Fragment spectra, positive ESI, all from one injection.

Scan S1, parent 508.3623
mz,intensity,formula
449.2894,100,C26H41O6+ (C3H9N lost)
508.3656,24,precursor
450.2946,17,
505.3436,10,
293.2134,9,
431.2794,8,C26H39O5+ (C3H11NO lost)
168.0722,8,
107.0833,5,
138.0640,5,
161.0953,5,C11H13O+
414.2739,5,
199.1505,5,
506.2809,5,
327.3860,5,
Interpretation: Tentative composition C29H50NO6+. This scan alone may not settle the call. It comes off at 4.0 min.

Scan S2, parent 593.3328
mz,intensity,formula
343.1643,100,C19H23N2O4+
344.1707,70,
345.1765,13,
593.3306,13,precursor
591.3123,13,
468.2475,12,C26H34N3O5+
467.2344,6,
466.2319,5,C26H32N3O5+
164.0721,4,
122.0729,4,
309.2343,4,
469.2540,4,
337.2496,3,
175.1503,3,
Interpretation: C33H45N4O6+; most likely C33H44N4O6 as [M+H]+. No structure assigned. Class: Tetrapyrroles and derivatives. It comes off at 4.1 min.
Ranked candidates for C33H44N4O6 [M+H]+: 12% CCC1=C(C)C(=O)NC1CC1=NC(=Cc2[nH]c(CC3NC(=O)C(CC)C3C)c(C)c2CCC(=O)O)C(CCC(=O)O)=C1C (in silico) | 4% CCC=C(C)C(Cc1[nH]c(C=C2N=C(CC3NC(=O)C(C)=C3CC)C(C)=C2CCC(=O)O)c(CCC(=O)O)c1C)NC=O | 84% none of these

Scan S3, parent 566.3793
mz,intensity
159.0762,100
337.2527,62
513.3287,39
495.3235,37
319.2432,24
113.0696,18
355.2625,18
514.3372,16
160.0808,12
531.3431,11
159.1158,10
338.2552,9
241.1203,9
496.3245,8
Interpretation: Ion formula C30H52N3O7+; adduct and structure open. This scan alone may not settle the call. It comes off at 4.3 min.

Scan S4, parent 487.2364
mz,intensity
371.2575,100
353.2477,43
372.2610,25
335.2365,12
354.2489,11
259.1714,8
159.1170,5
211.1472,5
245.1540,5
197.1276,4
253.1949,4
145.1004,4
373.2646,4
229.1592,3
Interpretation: Tentative composition C24H39O8S+. This scan alone may not settle the call. Much of the strong signal is not assigned to this ion. It comes off at 4.5 min.

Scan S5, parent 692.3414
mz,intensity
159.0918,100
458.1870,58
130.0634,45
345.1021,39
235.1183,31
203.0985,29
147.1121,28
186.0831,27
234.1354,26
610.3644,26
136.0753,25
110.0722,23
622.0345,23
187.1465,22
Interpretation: Small ions: 159.0918 C10H11N2+, 147.1121 C6H15N2O2+. Often a marker: 159.0918 (tryptophan immonium); isomers are possible. No confident formula. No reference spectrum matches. It comes off at 4.0 min.

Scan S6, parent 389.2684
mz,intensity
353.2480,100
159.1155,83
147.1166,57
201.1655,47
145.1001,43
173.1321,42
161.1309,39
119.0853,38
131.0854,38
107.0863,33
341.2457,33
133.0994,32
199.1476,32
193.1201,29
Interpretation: Ion formula C24H37O4+; adduct and structure open. It comes off at 3.9 min.

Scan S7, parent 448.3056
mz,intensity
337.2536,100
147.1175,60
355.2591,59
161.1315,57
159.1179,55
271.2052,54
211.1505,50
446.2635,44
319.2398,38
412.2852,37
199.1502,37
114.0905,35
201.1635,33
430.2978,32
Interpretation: Ion formula C26H42NO5+; adduct and structure open. It comes off at 4.5 min.

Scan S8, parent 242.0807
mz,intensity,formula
196.0751,100,C13H10NO+ (CH2O2 lost)
154.0651,84,C11H8N+ (C3H4O3 lost)
168.0802,65,C12H10N+ (C2H2O3 lost)
242.0796,50,precursor
170.0611,33,
143.0720,32,C10H9N+•
197.0783,25,
167.0727,23,C12H9N+•
142.0659,18,C10H8N+
182.0594,15,C12H8NO+ (C2H4O2 lost)
169.0831,15,
171.0669,13,
181.0501,13,
144.0765,13,
Interpretation: C14H12NO3+; most likely C14H11NO3 as [M+H]+. No structure assigned. It comes off at 4.2 min.

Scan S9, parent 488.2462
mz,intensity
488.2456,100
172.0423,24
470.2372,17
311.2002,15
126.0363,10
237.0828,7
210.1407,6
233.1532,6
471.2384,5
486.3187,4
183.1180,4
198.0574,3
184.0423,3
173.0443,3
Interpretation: No confident formula. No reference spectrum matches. It comes off at 4.3 min.

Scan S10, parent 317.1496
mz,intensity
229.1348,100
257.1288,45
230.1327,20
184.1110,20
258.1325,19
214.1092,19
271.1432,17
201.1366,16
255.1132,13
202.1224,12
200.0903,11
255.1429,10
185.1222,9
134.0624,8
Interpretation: Ion formula C17H21N2O4+; adduct and structure open. This scan alone may not settle the call. It comes off at 3.9 min.

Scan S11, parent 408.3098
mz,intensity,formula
353.2471,100,
163.1114,78,C11H15O+
335.2375,64,
175.1105,62,C12H15O+
355.2633,51,C24H35O2+ (2 H2O + NH3 lost)
371.2601,49,
157.1000,36,C12H13+
133.1005,35,C10H13+
135.1164,34,C10H15+
159.1173,32,C12H15+
173.1315,31,C13H17+
177.1282,31,
336.2369,30,
147.1168,28,C11H15+
Interpretation: Ion formula C24H42NO4+; adduct and structure open. This ion alone may not settle the call. It comes off at 4.7 min.

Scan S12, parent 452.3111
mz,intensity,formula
452.3119,100,precursor
406.3098,40,
156.0771,38,C6H10N3O2+
110.0712,34,C5H8N3+
407.3055,13,
111.0752,4,
127.1116,4,C8H15O+
135.1136,3,C5H15N2O2+
157.0788,3,
149.1270,3,
408.3280,2,
112.0860,2,C5H10N3+
259.1322,2,
239.1797,2,C18H23+
Interpretation: C24H42N3O5+; most likely C24H41N3O5 as [M+H]+. No structure assigned. This scan alone may not settle the call. It comes off at 4.5 min.
Ranked candidates for C24H41N3O5 [M+H]+: 17% O=C(O)CCCCCCCCCCCCCCCCC(=O)NC(Cc1cnc[nH]1)C(=O)O (in silico) | 83% none of these

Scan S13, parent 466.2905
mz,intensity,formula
466.2899,100,precursor
420.2847,61,C23H38N3O4+ (CH2O2 lost)
110.0705,28,C5H8N3+
156.0763,26,C6H10N3O2+
421.2841,20,
422.2987,8,C23H40N3O4+ (CO2 lost)
139.1116,6,C9H15O+
215.1377,4,
157.0992,3,
423.2958,3,
402.2755,3,C23H36N3O3+ (CH2O2 + H2O lost)
193.1200,3,
117.0700,3,C9H9+
139.0516,3,
Interpretation: Tentative composition C24H40N3O6+. It comes off at 4.1 min.

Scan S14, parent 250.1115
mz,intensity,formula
182.0497,100,C6H8N5S+ (C5H8 lost)
165.0239,27,
134.0476,25,
184.0458,12,
183.0538,10,
150.0003,8,
121.0302,7,
168.0197,7,
145.1007,7,
199.0197,6,
167.0208,6,
107.0837,6,
153.0924,6,
194.0626,5,
Interpretation: Tentative composition C11H16N5S+. This scan alone may not settle the call. It comes off at 4.5 min.
Ranked candidates for C11H15N5S [M+H]+: 26% N-(3-methylbut-2-enyl)-2-methylsulfanyl-7H-purin-6-amine, CSc1nc(NCC=C(C)C)c2[nH]cnc2n1 | 74% none of these

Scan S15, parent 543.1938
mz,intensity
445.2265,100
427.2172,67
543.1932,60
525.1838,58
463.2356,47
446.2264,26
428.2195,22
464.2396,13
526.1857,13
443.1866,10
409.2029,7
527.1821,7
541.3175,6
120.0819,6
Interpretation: Precursor loses H2O to 525.1838, SO3 to 463.2356. Formula candidates: C23H35N4O7S2+ 0.14. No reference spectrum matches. It comes off at 4.6 min.

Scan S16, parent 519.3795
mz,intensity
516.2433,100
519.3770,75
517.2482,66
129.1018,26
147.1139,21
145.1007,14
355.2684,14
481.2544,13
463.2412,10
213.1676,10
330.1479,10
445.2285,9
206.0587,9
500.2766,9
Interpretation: Ion formula C30H51N2O5+; adduct and structure open. This scan alone may not settle the call. It comes off at 4.5 min.

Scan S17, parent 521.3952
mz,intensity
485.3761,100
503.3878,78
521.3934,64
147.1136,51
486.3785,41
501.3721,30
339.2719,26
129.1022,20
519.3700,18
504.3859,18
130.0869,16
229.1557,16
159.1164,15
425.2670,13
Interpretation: Ion formula C30H53N2O5+; adduct and structure open. It comes off at 4.8 min.

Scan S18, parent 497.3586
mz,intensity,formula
497.3572,100,precursor
479.3467,50,C27H47N2O5+ (H2O lost)
461.3377,20,C27H45N2O4+ (2 H2O lost)
495.3398,13,
480.3528,11,
293.2236,11,
307.2371,9,C18H31N2O2+
237.1608,8,
477.3380,5,
433.2270,4,
462.3447,3,
451.2402,3,
323.2323,3,C18H31N2O3+
495.2874,3,
Interpretation: Tentative composition C27H49N2O6+. This scan alone may not settle the call. It comes off at 4.6 min.

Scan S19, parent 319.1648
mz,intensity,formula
148.0740,100,
194.0804,85,C10H12NO3+
166.0858,53,C9H12NO2+
134.0596,30,C8H8NO+
229.1319,13,
106.0673,12,
195.0845,11,
149.0822,9,
132.0811,9,C9H10N+
202.1089,6,
259.1406,6,
135.0680,6,
120.0821,6,
257.1316,5,
Interpretation: C17H23N2O4+; most likely C17H22N2O4 as [M+H]+. No structure assigned. This scan alone may not settle the call. It comes off at 3.9 min.
Ranked candidates for C17H22N2O4 [M+H]+: 14% CCc1c(Cc2[nH]c(C(=O)O)c(C)c2CC)[nH]c(C(=O)O)c1C | 86% none of these

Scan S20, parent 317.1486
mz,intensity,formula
229.1322,100,C14H17N2O+ (C3H4O3 lost)
257.1273,61,C15H17N2O2+ (C2H4O2 lost)
271.1441,30,C16H19N2O2+ (CH2O2 lost)
201.1371,20,
149.0595,18,C9H9O2+
289.1559,14,
230.1393,13,
299.1377,11,C17H19N2O3+ (H2O lost)
186.1146,11,C12H14N2+•
258.1272,11,
202.1258,11,
214.1060,11,
105.0325,9,C7H5O+
212.1060,8,C14H14NO+
Interpretation: C17H21N2O4+; most likely C17H20N2O4 as [M+H]+. No structure assigned. It comes off at 4.5 min.
Ranked candidates for C17H20N2O4 [M+H]+: 4% CN1CC(=O)N(c2ccc(C(CC(=O)O)C3CC3)cc2)CC1=O | 4% CN1CC(=O)N(c2cccc(C(CC(=O)O)C3CC3)c2)CC1=O | 3% CN1C(=O)CN(c2cccc(C(CC(=O)O)C3CC3)c2)CC1=O | 89% none of these

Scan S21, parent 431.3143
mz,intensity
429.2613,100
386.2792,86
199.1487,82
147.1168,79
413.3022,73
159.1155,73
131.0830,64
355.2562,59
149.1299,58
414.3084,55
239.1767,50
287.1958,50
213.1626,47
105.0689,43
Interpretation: Ion formula C27H43O4+; adduct and structure open. It comes off at 4.8 min.

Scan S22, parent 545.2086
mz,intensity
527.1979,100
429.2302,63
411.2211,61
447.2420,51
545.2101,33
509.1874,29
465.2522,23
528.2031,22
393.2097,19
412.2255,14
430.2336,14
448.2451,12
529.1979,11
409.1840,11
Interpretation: Precursor loses H2O to 527.1979, 2 H2O to 509.1874, SO3 to 465.2522. No confident formula. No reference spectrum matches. It comes off at 4.7 min.

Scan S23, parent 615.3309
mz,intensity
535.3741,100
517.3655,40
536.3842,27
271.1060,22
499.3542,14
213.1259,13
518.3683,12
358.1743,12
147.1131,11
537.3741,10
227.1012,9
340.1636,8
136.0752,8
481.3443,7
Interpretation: Precursor loses SO3 to 535.3741. No confident formula. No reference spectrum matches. It comes off at 4.0 min.

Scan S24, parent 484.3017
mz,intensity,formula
484.3032,100,precursor
156.0765,52,C6H10N3O2+
110.0713,27,C5H8N3+
438.2956,24,C23H40N3O5+ (CH2O2 lost)
211.1324,11,C12H19O3+
466.2939,6,
482.2901,6,
367.2274,6,
439.3015,6,
193.1248,6,
157.0778,6,
385.2377,4,
120.0801,4,C8H10N+
147.1158,4,C11H15+
Interpretation: Tentative composition C24H42N3O7+. It comes off at 3.9 min.

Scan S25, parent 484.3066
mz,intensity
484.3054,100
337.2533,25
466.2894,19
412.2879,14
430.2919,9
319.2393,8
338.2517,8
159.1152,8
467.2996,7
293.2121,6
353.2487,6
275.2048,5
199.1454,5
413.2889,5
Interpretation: Ion formula C29H42NO5+; adduct and structure open. This scan alone may not settle the call. It comes off at 4.4 min.

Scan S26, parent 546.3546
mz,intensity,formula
156.0767,100,C6H10N3O2+
546.3536,99,precursor
110.0712,40,C5H8N3+
528.3462,17,
510.3303,12,C30H44N3O4+ (2 H2O lost)
157.0767,12,C10H9N2+
529.3422,9,
159.1149,7,
136.0768,5,
468.3105,4,C29H42NO4+ (CH6N2O2 lost)
511.3317,4,
223.1506,4,
120.0824,3,
350.1090,3,
Interpretation: C30H48N3O6+; most likely C30H47N3O6 as [M+H]+. No structure assigned. This scan alone may not settle the call. It comes off at 3.9 min.

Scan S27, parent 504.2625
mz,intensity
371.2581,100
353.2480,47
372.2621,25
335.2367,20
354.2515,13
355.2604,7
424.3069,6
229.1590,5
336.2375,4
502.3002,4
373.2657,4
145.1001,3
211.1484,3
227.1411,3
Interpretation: C24H42NO8S+; most likely C24H38O8S as [M+NH4]+. No structure assigned. It comes off at 4.6 min.

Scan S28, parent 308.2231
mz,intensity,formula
290.2117,100,C18H28NO2+ (H2O lost)
308.2225,86,precursor
262.2147,28,
179.1305,20,C11H17NO+•
136.0748,11,C8H10NO+
137.0832,10,
122.0615,9,
291.2148,8,
234.1824,7,
129.0725,7,
192.1466,6,
161.1061,6,
263.2229,5,
162.0849,5,
Interpretation: Ion formula C18H30NO3+; adduct and structure open. This scan alone may not settle the call. It comes off at 4.2 min.
Ranked candidates for C18H29NO3 [M+H]+: 14% O=C(O)CC1(CN2CC3(CCCCC3)CC2=O)CCCCC1 | 86% none of these

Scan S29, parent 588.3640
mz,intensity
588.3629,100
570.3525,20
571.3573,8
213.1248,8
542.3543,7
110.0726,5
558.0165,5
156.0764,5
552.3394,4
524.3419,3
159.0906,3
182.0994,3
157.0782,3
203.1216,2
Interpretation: Ion formula C32H50N3O7+; adduct and structure open. It comes off at 4.0 min.

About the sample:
Sample origin: Mus musculus
Acquired on: impact
Study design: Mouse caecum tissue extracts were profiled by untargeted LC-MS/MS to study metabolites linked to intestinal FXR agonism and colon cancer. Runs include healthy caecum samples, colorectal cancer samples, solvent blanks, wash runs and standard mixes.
Extract: methanol-water (1:1)
Material: caecum tissue
Health: healthy
Method: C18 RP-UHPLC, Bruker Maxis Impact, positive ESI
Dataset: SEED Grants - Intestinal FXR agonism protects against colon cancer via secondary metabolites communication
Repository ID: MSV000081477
